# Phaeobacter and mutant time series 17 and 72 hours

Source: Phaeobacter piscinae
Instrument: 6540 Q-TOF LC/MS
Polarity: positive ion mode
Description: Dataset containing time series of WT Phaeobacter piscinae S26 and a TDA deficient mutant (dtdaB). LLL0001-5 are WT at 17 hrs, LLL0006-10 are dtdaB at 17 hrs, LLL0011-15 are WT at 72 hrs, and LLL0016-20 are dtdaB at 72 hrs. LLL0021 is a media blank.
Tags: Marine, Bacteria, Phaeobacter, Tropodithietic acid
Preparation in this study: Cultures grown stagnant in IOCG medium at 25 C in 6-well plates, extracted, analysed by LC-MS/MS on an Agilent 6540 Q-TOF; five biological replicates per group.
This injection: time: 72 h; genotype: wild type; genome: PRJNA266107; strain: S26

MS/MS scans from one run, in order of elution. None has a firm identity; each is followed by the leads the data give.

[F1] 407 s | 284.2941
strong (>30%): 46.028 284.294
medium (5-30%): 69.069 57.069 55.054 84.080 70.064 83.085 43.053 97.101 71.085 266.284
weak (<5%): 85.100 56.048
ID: Composition C18H38NO+; not identified further. This scan alone may not settle the call. Estimated probability 0.90.
Assigned peaks: 43.053 C3H7+ | 46.028 CH4NO+ | 55.054 C4H7+ | 57.069 C4H9+ | 69.069 C5H9+ | 70.064 C4H8N+ | 71.085 C5H11+ | 83.085 C6H11+ | 84.080 C5H10N+ | 97.101 C7H13+ | 266.284 C18H36N+ (loss of H2O) | 284.294 C18H38NO+ precursor
Structure candidates for C18H37NO [M+H]+, most likely first: Dodecanamide, N-hexyl-, CCCCCCCCCCCC(=O)NCCCCCC, p=0.30 | N-hexadecylacetamide, CCCCCCCCCCCCCCCCNC(C)=O, p=0.03 | other, p=0.67

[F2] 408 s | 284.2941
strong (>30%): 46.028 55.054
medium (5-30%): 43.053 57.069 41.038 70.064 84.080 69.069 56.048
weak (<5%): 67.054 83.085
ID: Composition C18H38NO+; not identified further. This scan alone may not settle the call. Estimated probability 0.91.
Assigned peaks: 41.038 C3H5+ | 43.053 C3H7+ | 46.028 CH4NO+ | 55.054 C4H7+ | 56.048 C3H6N+ | 57.069 C4H9+ | 67.054 C5H7+ | 69.069 C5H9+ | 70.064 C4H8N+ | 84.080 C5H10N+
Structure candidates for C18H37NO [M+H]+, most likely first: Dodecanamide, N-hexyl-, CCCCCCCCCCCC(=O)NCCCCCC, p=0.30 | N-hexadecylacetamide, CCCCCCCCCCCCCCCCNC(C)=O, p=0.03 | other, p=0.67

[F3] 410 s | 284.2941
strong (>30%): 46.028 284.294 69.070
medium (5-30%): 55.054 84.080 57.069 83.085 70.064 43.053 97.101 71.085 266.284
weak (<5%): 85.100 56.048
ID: Composition C18H38NO+; not identified further. This scan alone may not settle the call. Estimated probability 0.92.
Assigned peaks: 43.053 C3H7+ | 46.028 CH4NO+ | 55.054 C4H7+ | 56.048 C3H6N+ | 57.069 C4H9+ | 69.070 C5H9+ | 70.064 C4H8N+ | 71.085 C5H11+ | 83.085 C6H11+ | 84.080 C5H10N+ | 85.100 C6H13+ | 97.101 C7H13+ | 266.284 C18H36N+ (loss of H2O) | 284.294 C18H38NO+ precursor
Structure candidates for C18H37NO [M+H]+, most likely first: Dodecanamide, N-hexyl-, CCCCCCCCCCCC(=O)NCCCCCC, p=0.30 | N-hexadecylacetamide, CCCCCCCCCCCCCCCCNC(C)=O, p=0.03 | other, p=0.67

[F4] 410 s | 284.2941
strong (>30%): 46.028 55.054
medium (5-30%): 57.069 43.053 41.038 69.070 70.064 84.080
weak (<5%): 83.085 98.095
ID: Likely formula C18H37NO ([M+H]+, ion C18H38NO+). This scan alone may not settle the call. Estimated probability 0.71.
Assigned peaks: 41.038 C3H5+ | 43.053 C3H7+ | 46.028 CH4NO+ | 55.054 C4H7+ | 57.069 C4H9+ | 69.070 C5H9+ | 70.064 C4H8N+ | 84.080 C5H10N+
Structure candidates for C18H37NO [M+H]+, most likely first: Dodecanamide, N-hexyl-, CCCCCCCCCCCC(=O)NCCCCCC, p=0.30 | N-hexadecylacetamide, CCCCCCCCCCCCCCCCNC(C)=O, p=0.03 | other, p=0.67

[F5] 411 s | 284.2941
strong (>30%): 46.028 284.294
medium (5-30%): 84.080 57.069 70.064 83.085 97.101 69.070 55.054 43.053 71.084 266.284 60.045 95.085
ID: Likely formula C18H37NO ([M+H]+, ion C18H38NO+). This scan alone may not settle the call. Estimated probability 0.73.
Assigned peaks: 43.053 C3H7+ | 46.028 CH4NO+ | 55.054 C4H7+ | 57.069 C4H9+ | 60.045 C2H6NO+ | 69.070 C5H9+ | 70.064 C4H8N+ | 83.085 C6H11+ | 84.080 C5H10N+ | 95.085 C7H11+ | 97.101 C7H13+ | 266.284 C18H36N+ (loss of H2O) | 284.294 C18H38NO+ precursor
Structure candidates for C18H37NO [M+H]+, most likely first: Dodecanamide, N-hexyl-, CCCCCCCCCCCC(=O)NCCCCCC, p=0.33 | N-hexadecylacetamide, CCCCCCCCCCCCCCCCNC(C)=O, p=0.04 | other, p=0.63

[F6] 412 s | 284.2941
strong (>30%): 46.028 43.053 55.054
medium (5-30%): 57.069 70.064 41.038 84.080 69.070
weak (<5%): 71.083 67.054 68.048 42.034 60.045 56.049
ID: Likely formula C18H37NO ([M+H]+, ion C18H38NO+). This scan alone may not settle the call. Estimated probability 0.73.
Assigned peaks: 41.038 C3H5+ | 43.053 C3H7+ | 46.028 CH4NO+ | 55.054 C4H7+ | 57.069 C4H9+ | 69.070 C5H9+ | 70.064 C4H8N+ | 84.080 C5H10N+
Structure candidates for C18H37NO [M+H]+, most likely first: Dodecanamide, N-hexyl-, CCCCCCCCCCCC(=O)NCCCCCC, p=0.33 | N-hexadecylacetamide, CCCCCCCCCCCCCCCCNC(C)=O, p=0.04 | other, p=0.63

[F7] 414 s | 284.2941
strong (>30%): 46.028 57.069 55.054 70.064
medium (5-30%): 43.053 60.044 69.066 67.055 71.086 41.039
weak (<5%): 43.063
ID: Likely formula C18H37NO ([M+H]+, ion C18H38NO+). This scan alone may not settle the call. Estimated probability 0.71.
Assigned peaks: 41.039 C3H5+ | 43.053 C3H7+ | 46.028 CH4NO+ | 55.054 C4H7+ | 57.069 C4H9+ | 60.044 C2H6NO+ | 67.055 C5H7+ | 70.064 C4H8N+ | 71.086 C5H11+
Structure candidates for C18H37NO [M+H]+, most likely first: Dodecanamide, N-hexyl-, CCCCCCCCCCCC(=O)NCCCCCC, p=0.30 | N-hexadecylacetamide, CCCCCCCCCCCCCCCCNC(C)=O, p=0.03 | other, p=0.67

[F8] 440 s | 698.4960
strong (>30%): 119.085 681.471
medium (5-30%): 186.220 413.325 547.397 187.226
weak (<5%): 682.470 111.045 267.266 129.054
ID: Best ion formula, uncertain: C42H68NO7+. Estimated probability 0.72.
Assigned peaks: 119.085 C9H11+ | 186.220 C12H28N+ | 413.325 C24H45O5+ | 547.397 C33H55O6+ | 681.471 C42H65O7+ (loss of NH3)
Structure candidates for C42H64O7 [M+NH4]+, most likely first: CCCCCCCCCCCCCCCCCC(=O)OCC(O)C1OC(c2ccc(C)c(C)c2)OC2COC(c3ccc(C)c(C)c3)OC21, p=0.33 | other, p=0.67

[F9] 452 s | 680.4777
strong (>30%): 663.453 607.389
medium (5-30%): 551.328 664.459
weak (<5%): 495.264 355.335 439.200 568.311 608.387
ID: Likely Tris(2,4-di-tert-butylphenyl)phosphate, CC(C)(C)c1ccc(OP(=O)(Oc2ccc(C(C)(C)C)cc2C(C)(C)C)Oc2ccc(C(C)(C)C)cc2C(C)(C)C)c(C(C)(C)C)c1 (C42H63O4P, [M+NH4]+). Likely class: Organic phosphoric acids and derivatives. Estimated probability 0.72.
Assigned peaks: 495.264 C30H40O4P+ | 551.328 C34H48O4P+ | 607.389 C38H56O4P+ (loss of C4H11N) | 663.453 C42H64O4P+ (loss of NH3)
Structure candidates for C42H63O4P [M+NH4]+, most likely first: Tris(2,4-di-tert-butylphenyl)phosphate, CC(C)(C)c1ccc(OP(=O)(Oc2ccc(C(C)(C)C)cc2C(C)(C)C)Oc2ccc(C(C)(C)C)cc2C(C)(C)C)c(C(C)(C)C)c1, p=0.72 | tris(3,5-ditert-butylphenyl) phosphate, CC(C)(C)c1cc(OP(=O)(Oc2cc(C(C)(C)C)cc(C(C)(C)C)c2)Oc2cc(C(C)(C)C)cc(C(C)(C)C)c2)cc(C(C)(C)C)c1, p=0.04 | other, p=0.24

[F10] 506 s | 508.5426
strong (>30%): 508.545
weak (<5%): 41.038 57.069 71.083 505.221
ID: Best ion formula, uncertain: C34H70NO+. Estimated probability 0.81.
Assigned peaks: 41.038 C3H5+ | 57.069 C4H9+ | 508.545 C34H70NO+ precursor
Structure candidates for C34H69NO [M+H]+, most likely first: N-octadecylhexadecanamide, CCCCCCCCCCCCCCCCCCNC(=O)CCCCCCCCCCCCCCC, p=0.23 | N-heptylheptacosanamide, CCCCCCCCCCCCCCCCCCCCCCCCCCC(=O)NCCCCCCC, p=0.06 | N-hexadecyloctadecanamide, CCCCCCCCCCCCCCCCCC(=O)NCCCCCCCCCCCCCCCC, p=0.04 | other, p=0.67

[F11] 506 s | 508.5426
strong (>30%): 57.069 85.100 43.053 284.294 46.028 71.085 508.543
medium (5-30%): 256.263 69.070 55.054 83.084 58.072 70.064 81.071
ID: Likely formula C34H69NO ([M+H]+, ion C34H70NO+). Estimated probability 0.82.
Assigned peaks: 43.053 C3H7+ | 46.028 CH4NO+ | 55.054 C4H7+ | 57.069 C4H9+ | 69.070 C5H9+ | 70.064 C4H8N+ | 71.085 C5H11+ | 81.071 C6H9+ | 83.084 C6H11+ | 85.100 C6H13+ | 256.263 C16H34NO+ | 284.294 C18H38NO+ | 508.543 C34H70NO+ precursor

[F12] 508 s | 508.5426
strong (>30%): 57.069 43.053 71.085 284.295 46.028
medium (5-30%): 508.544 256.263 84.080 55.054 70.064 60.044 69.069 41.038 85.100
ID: Likely formula C34H69NO ([M+H]+, ion C34H70NO+). Estimated probability 0.81.
Assigned peaks: 41.038 C3H5+ | 43.053 C3H7+ | 46.028 CH4NO+ | 55.054 C4H7+ | 57.069 C4H9+ | 60.044 C2H6NO+ | 69.069 C5H9+ | 70.064 C4H8N+ | 71.085 C5H11+ | 84.080 C5H10N+ | 85.100 C6H13+ | 256.263 C16H34NO+ | 284.295 C18H38NO+ | 508.544 C34H70NO+ precursor

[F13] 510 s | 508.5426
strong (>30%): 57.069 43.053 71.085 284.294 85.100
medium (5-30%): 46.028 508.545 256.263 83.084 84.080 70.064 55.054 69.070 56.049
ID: Likely formula C34H69NO ([M+H]+, ion C34H70NO+). Estimated probability 0.82.
Assigned peaks: 43.053 C3H7+ | 46.028 CH4NO+ | 55.054 C4H7+ | 56.049 C3H6N+ | 57.069 C4H9+ | 69.070 C5H9+ | 70.064 C4H8N+ | 71.085 C5H11+ | 83.084 C6H11+ | 84.080 C5H10N+ | 85.100 C6H13+ | 256.263 C16H34NO+ | 284.294 C18H38NO+ | 508.545 C34H70NO+ precursor

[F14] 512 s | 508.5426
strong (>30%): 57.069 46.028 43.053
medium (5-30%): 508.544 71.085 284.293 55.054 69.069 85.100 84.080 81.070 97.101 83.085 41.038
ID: Likely formula C34H69NO ([M+H]+, ion C34H70NO+). Estimated probability 0.82.
Assigned peaks: 41.038 C3H5+ | 43.053 C3H7+ | 46.028 CH4NO+ | 55.054 C4H7+ | 57.069 C4H9+ | 69.069 C5H9+ | 71.085 C5H11+ | 81.070 C6H9+ | 83.085 C6H11+ | 84.080 C5H10N+ | 85.100 C6H13+ | 97.101 C7H13+ | 284.293 C18H38NO+ | 508.544 C34H70NO+ precursor

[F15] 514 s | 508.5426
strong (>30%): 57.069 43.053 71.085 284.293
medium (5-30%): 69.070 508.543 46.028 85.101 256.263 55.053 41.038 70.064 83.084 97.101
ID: Likely formula C34H69NO ([M+H]+, ion C34H70NO+). Estimated probability 0.82.
Assigned peaks: 41.038 C3H5+ | 43.053 C3H7+ | 46.028 CH4NO+ | 55.053 C4H7+ | 57.069 C4H9+ | 69.070 C5H9+ | 70.064 C4H8N+ | 71.085 C5H11+ | 83.084 C6H11+ | 85.101 C6H13+ | 97.101 C7H13+ | 256.263 C16H34NO+ | 284.293 C18H38NO+ | 508.543 C34H70NO+ precursor

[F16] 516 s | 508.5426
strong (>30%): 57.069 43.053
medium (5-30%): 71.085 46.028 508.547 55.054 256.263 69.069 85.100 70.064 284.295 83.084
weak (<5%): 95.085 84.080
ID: Likely formula C34H69NO ([M+H]+, ion C34H70NO+). Estimated probability 0.82.
Assigned peaks: 43.053 C3H7+ | 46.028 CH4NO+ | 55.054 C4H7+ | 57.069 C4H9+ | 69.069 C5H9+ | 70.064 C4H8N+ | 71.085 C5H11+ | 84.080 C5H10N+ | 85.100 C6H13+ | 95.085 C7H11+ | 256.263 C16H34NO+ | 284.295 C18H38NO+ | 508.547 C34H70NO+ precursor

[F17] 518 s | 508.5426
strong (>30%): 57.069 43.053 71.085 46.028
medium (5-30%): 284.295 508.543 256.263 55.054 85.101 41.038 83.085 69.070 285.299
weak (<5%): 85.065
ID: Likely formula C34H69NO ([M+H]+, ion C34H70NO+). Estimated probability 0.82.
Assigned peaks: 41.038 C3H5+ | 43.053 C3H7+ | 46.028 CH4NO+ | 55.054 C4H7+ | 57.069 C4H9+ | 69.070 C5H9+ | 71.085 C5H11+ | 83.085 C6H11+ | 85.065 C5H9O+ | 85.101 C6H13+ | 256.263 C16H34NO+ | 284.295 C18H38NO+ | 508.543 C34H70NO+ precursor

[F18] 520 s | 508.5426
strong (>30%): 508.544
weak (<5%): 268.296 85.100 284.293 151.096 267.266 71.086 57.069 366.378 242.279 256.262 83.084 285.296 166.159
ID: Composition C34H70NO+; not identified further. This scan alone may not settle the call.

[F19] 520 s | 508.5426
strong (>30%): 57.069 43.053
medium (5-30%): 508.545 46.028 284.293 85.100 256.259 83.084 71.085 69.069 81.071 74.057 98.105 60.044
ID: Likely formula C34H69NO ([M+H]+, ion C34H70NO+). Estimated probability 0.81.
Assigned peaks: 43.053 C3H7+ | 46.028 CH4NO+ | 57.069 C4H9+ | 60.044 C2H6NO+ | 69.069 C5H9+ | 71.085 C5H11+ | 81.071 C6H9+ | 83.084 C6H11+ | 85.100 C6H13+ | 284.293 C18H38NO+ | 508.545 C34H70NO+ precursor

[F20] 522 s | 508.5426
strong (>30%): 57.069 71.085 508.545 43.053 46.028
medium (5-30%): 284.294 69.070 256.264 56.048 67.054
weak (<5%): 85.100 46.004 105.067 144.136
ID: Likely formula C34H69NO ([M+H]+, ion C34H70NO+). Estimated probability 0.81.
Assigned peaks: 43.053 C3H7+ | 46.028 CH4NO+ | 57.069 C4H9+ | 67.054 C5H7+ | 69.070 C5H9+ | 71.085 C5H11+ | 85.100 C6H13+ | 256.264 C16H34NO+ | 284.294 C18H38NO+ | 508.545 C34H70NO+ precursor

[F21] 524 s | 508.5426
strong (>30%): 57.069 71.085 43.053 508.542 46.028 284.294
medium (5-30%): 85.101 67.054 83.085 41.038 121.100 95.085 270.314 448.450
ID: Likely formula C34H69NO ([M+H]+, ion C34H70NO+). Estimated probability 0.81.
Assigned peaks: 41.038 C3H5+ | 46.028 CH4NO+ | 57.069 C4H9+ | 67.054 C5H7+ | 71.085 C5H11+ | 83.085 C6H11+ | 85.101 C6H13+ | 95.085 C7H11+ | 121.100 C9H13+ | 270.314 C18H40N+ | 284.294 C18H38NO+ | 508.542 C34H70NO+ precursor

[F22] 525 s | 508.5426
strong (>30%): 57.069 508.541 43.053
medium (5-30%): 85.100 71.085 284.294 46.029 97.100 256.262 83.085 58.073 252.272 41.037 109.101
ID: Likely formula C34H69NO ([M+H]+, ion C34H70NO+). Estimated probability 0.82.
Assigned peaks: 43.053 C3H7+ | 46.029 CH4NO+ | 57.069 C4H9+ | 71.085 C5H11+ | 83.085 C6H11+ | 85.100 C6H13+ | 97.100 C7H13+ | 109.101 C8H13+ | 256.262 C16H34NO+ | 284.294 C18H38NO+ | 508.541 C34H70NO+ precursor

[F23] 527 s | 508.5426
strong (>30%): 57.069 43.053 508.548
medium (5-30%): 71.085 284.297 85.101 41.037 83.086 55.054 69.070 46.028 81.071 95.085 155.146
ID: Best ion formula, uncertain: C34H70NO+. Estimated probability 0.82.
Assigned peaks: 43.053 C3H7+ | 46.028 CH4NO+ | 55.054 C4H7+ | 57.069 C4H9+ | 69.070 C5H9+ | 71.085 C5H11+ | 81.071 C6H9+ | 83.086 C6H11+ | 85.101 C6H13+ | 95.085 C7H11+ | 508.548 C34H70NO+ precursor

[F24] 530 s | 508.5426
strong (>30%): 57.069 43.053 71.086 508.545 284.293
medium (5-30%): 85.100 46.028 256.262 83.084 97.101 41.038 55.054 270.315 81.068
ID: Likely formula C34H69NO ([M+H]+, ion C34H70NO+). Estimated probability 0.81.
Assigned peaks: 41.038 C3H5+ | 43.053 C3H7+ | 46.028 CH4NO+ | 55.054 C4H7+ | 57.069 C4H9+ | 71.086 C5H11+ | 83.084 C6H11+ | 85.100 C6H13+ | 97.101 C7H13+ | 256.262 C16H34NO+ | 270.315 C18H40N+ | 284.293 C18H38NO+ | 508.545 C34H70NO+ precursor

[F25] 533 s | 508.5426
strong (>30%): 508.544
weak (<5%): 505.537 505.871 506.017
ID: Best ion formula, uncertain: C34H70NO+. This scan alone may not settle the call.

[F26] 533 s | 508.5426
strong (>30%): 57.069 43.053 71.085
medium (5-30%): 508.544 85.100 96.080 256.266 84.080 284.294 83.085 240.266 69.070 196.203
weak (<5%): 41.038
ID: Likely formula C34H69NO ([M+H]+, ion C34H70NO+). Estimated probability 0.80.
Assigned peaks: 41.038 C3H5+ | 43.053 C3H7+ | 57.069 C4H9+ | 69.070 C5H9+ | 71.085 C5H11+ | 83.085 C6H11+ | 84.080 C5H10N+ | 85.100 C6H13+ | 96.080 C6H10N+ | 284.294 C18H38NO+ | 508.544 C34H70NO+ precursor

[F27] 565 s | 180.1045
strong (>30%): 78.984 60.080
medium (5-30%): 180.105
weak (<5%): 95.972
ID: Best ion formula, uncertain: C7H18NO2S+. This scan alone may not settle the call. Estimated probability 0.75.
Assigned peaks: 60.080 C3H10N+ | 78.984 CH3O2S+ | 180.105 C7H18NO2S+ precursor

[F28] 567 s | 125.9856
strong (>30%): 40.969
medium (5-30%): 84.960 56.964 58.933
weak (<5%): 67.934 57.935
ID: Likely inorganic or metal-containing ion. Estimated probability 0.80.

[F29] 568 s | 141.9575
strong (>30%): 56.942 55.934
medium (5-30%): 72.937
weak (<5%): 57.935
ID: Likely inorganic or metal-containing ion. Estimated probability 0.80.
